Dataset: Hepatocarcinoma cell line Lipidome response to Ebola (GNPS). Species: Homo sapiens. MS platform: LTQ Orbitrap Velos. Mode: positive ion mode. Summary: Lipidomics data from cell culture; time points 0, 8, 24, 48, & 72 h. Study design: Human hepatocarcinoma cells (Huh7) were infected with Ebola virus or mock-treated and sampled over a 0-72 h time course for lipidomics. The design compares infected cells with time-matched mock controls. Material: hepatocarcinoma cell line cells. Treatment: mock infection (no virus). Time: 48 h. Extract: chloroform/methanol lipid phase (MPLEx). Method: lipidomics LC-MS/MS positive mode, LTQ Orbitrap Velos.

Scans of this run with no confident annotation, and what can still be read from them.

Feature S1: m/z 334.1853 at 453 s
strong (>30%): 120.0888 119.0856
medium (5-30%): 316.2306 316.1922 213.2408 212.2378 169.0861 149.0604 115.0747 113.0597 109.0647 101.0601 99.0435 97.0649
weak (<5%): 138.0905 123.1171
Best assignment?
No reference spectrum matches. Formula: undetermined. Small ions: 169.0861 C9H13O3+, 119.0856 C9H11+, 113.0597 C6H9O2+, 109.0647 C7H9O+, 101.0601 C5H9O2+, 97.0649 C6H9O+.

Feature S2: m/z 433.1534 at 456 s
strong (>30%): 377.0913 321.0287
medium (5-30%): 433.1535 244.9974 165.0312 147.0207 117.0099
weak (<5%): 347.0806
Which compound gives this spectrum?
Ion formula probably C19H31O7P2+.
Peaks:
  m/z 147.0207 C5H8O3P+
  m/z 165.0312 C5H10O4P+
  m/z 244.9974 C5H11O7P2+
  m/z 321.0287 C11H15O7P2+
  m/z 347.0806 C14H21O6P2+ loss of C5H10O
  m/z 377.0913 C15H23O7P2+ loss of C4H8
  m/z 433.1535 precursor
Ranked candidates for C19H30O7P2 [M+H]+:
  CC(C)(C)c1ccc(OP2(=O)OCC3(COP(=O)(O)C3)CO2)c(C(C)(C)C)c1 (in silico) 0.16
  not listed 0.84

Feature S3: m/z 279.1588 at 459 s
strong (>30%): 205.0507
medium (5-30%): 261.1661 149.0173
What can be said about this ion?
Ion formula C16H23O4+; adduct and structure open. A better scan would help confirm this. Much of the strong signal is not assigned to this ion.

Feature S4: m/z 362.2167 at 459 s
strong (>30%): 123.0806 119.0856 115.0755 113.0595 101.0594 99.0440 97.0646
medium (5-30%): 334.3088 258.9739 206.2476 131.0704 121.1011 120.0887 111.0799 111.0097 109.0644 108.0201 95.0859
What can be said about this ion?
Likely formula C17H28O7 ([M+NH4]+, ion C17H32NO7+).
Peaks:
  m/z 95.0859 C7H11+
  m/z 97.0646 C6H9O+
  m/z 99.0440 C5H7O2+
  m/z 101.0594 C5H9O2+
  m/z 109.0644 C7H9O+
  m/z 111.0799 C7H11O+
  m/z 113.0595 C6H9O2+
  m/z 115.0755 C6H11O2+
  m/z 119.0856 C9H11+
  m/z 121.1011 C9H13+
  m/z 123.0806 C8H11O+
  m/z 131.0704 C6H11O3+

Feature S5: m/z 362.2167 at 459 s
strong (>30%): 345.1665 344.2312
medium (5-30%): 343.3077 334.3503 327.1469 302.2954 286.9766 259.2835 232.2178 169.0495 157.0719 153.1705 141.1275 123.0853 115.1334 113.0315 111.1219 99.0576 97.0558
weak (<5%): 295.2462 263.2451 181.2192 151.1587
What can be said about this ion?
Ion formula C17H32NO7+; adduct and structure open. A better scan would help confirm this. Much of the strong signal is not assigned to this ion.

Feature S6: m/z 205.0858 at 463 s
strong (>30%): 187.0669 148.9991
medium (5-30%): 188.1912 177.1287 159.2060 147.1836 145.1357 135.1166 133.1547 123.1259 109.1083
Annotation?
Ion formula probably C12H13O3+. A better scan would help confirm this. Much of the strong signal is not assigned to this ion.

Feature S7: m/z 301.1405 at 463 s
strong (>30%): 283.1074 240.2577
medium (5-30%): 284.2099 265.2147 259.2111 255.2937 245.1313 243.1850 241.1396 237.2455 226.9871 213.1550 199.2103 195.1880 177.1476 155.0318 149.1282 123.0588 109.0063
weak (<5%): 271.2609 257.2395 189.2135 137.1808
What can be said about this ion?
Ion formula C16H22NaO4+; adduct and structure open. Another ion of the same compound would help confirm this. Much of the strong signal is not assigned to this ion.

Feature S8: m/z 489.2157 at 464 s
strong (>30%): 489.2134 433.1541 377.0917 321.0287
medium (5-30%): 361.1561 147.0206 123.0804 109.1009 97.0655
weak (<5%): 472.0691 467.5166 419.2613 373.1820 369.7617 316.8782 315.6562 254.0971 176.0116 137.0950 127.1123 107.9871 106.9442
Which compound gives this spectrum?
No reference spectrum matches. Formula candidates: C24H33N4O5S+ (64% of fragment height). Mass differences fit C4H8 to 433.1541. Small ions: 123.0804 C8H11O+, 109.1009 C8H13+.

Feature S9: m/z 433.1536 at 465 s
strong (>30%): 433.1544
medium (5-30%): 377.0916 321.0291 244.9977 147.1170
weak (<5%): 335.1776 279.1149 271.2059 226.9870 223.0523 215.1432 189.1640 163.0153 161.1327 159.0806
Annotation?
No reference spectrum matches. Formula: undetermined. Mass differences fit C4H8 to 377.0916. Small ions: 147.1170 C11H15+.

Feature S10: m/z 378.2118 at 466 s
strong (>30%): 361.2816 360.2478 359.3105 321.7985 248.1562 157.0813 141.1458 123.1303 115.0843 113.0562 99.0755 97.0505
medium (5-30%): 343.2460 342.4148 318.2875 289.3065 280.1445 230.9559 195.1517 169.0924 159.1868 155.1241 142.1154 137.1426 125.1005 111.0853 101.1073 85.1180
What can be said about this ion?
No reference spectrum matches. Formula: undetermined. Small ions: 101.1073 C5H13N2+, 97.0505 C3H5N4+.

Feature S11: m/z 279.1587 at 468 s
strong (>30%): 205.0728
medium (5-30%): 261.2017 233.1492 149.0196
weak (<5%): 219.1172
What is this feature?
Ion formula C16H23O4+; adduct and structure open. A better scan would help confirm this. Much of the strong signal is not assigned to this ion.

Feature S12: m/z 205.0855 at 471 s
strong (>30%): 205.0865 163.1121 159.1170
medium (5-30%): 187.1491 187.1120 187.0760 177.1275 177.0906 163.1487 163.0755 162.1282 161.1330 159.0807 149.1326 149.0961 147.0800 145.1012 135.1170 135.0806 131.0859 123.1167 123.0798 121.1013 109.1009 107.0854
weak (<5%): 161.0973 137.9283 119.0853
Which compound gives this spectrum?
Ion formula probably C12H13O3+. A better scan would help confirm this.

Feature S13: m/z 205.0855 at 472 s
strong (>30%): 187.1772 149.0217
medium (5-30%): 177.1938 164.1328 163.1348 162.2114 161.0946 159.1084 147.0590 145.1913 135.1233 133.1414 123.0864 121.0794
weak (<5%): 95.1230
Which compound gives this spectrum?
Ion formula probably C12H13O3+. A better scan would help confirm this. Much of the strong signal is not assigned to this ion.

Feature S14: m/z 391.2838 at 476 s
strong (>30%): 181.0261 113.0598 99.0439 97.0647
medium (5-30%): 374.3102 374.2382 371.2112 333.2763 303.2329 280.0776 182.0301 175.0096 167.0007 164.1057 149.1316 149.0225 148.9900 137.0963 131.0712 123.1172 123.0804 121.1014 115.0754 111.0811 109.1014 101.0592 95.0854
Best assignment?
Ion formula probably C24H39O4+.
Peaks:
  m/z 95.0854 C7H11+
  m/z 97.0647 C6H9O+
  m/z 99.0439 C5H7O2+
  m/z 101.0592 C5H9O2+
  m/z 109.1014 C8H13+
  m/z 111.0811 C7H11O+
  m/z 113.0598 C6H9O2+
  m/z 115.0754 C6H11O2+
  m/z 121.1014 C9H13+
  m/z 123.0804 C8H11O+
  m/z 123.1172 C9H15+
  m/z 131.0712 C6H11O3+
  m/z 137.0963 C9H13O+
  m/z 149.0225 C8H5O3+
  m/z 149.1316 C11H17+
  m/z 303.2329 C20H31O2+ loss of C4H8O2
Ranked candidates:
  CC1=CC2CC(C)=C(CCC3(C)CCC(C(C)C(=O)O)OO3)C(C)(C)C2CC1 as [M+H]+ 0.10
  Tasnemoxide A, CC1=C(CCC(C)(O)C=CCC2(C)CCC(C(C)C(=O)O)OO2)C(C)(C)CCC1 as [M+H-H2O]+ 0.04
  not listed 0.86

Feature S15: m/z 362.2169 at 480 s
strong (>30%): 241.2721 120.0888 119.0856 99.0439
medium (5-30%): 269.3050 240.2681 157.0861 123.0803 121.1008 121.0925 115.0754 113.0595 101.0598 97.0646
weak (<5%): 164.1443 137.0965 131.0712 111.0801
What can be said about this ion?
Likely formula C17H28O7 ([M+NH4]+, ion C17H32NO7+). A better scan would help confirm this.
Peaks:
  m/z 97.0646 C6H9O+
  m/z 99.0439 C5H7O2+
  m/z 101.0598 C5H9O2+
  m/z 111.0801 C7H11O+
  m/z 113.0595 C6H9O2+
  m/z 115.0754 C6H11O2+
  m/z 119.0856 C9H11+
  m/z 121.1008 C9H13+
  m/z 123.0803 C8H11O+
  m/z 131.0712 C6H11O3+
  m/z 137.0965 C9H13O+
  m/z 157.0861 C8H13O3+
  m/z 164.1443 C11H18N+

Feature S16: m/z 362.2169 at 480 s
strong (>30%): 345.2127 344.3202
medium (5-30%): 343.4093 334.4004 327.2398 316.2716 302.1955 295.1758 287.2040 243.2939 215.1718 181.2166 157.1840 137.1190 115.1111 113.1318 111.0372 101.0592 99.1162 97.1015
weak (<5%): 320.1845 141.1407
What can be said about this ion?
Ion formula C17H32NO7+; adduct and structure open. A better scan would help confirm this.

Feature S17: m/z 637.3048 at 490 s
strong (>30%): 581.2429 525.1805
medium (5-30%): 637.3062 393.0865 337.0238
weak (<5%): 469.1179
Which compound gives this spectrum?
Ion formula probably C33H51O8P2+. Another ion of the same compound would help confirm this.
Peaks:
  m/z 337.0238 C11H15O8P2+
  m/z 393.0865 C15H23O8P2+
  m/z 469.1179 C21H27O8P2+
  m/z 525.1805 C25H35O8P2+
  m/z 581.2429 C29H43O8P2+ loss of C4H8
  m/z 637.3062 precursor

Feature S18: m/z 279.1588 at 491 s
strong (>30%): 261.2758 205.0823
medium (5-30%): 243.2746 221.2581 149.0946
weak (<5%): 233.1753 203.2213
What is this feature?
Likely formula C16H22O4 ([M+H]+, ion C16H23O4+). Much of the strong signal is not assigned to this ion.

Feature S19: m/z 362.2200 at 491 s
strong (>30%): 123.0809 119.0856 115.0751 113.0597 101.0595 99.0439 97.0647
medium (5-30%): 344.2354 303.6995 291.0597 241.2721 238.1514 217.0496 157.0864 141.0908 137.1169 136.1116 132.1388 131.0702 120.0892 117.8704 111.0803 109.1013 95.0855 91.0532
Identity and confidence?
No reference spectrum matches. Formula: undetermined. Small ions: 157.0864 C8H13O3+, 141.0908 C8H13O2+, 136.1116 C9H14N+, 132.1388 C7H18NO+, 131.0702 C6H11O3+, 123.0809 C8H11O+, 119.0856 C9H11+, 115.0751 C6H11O2+, 113.0597 C6H9O2+, 111.0803 C7H11O+, 109.1013 C8H13+, 101.0595 C5H9O2+, 99.0439 C5H7O2+, 97.0647 C6H9O+, 95.0855 C7H11+.
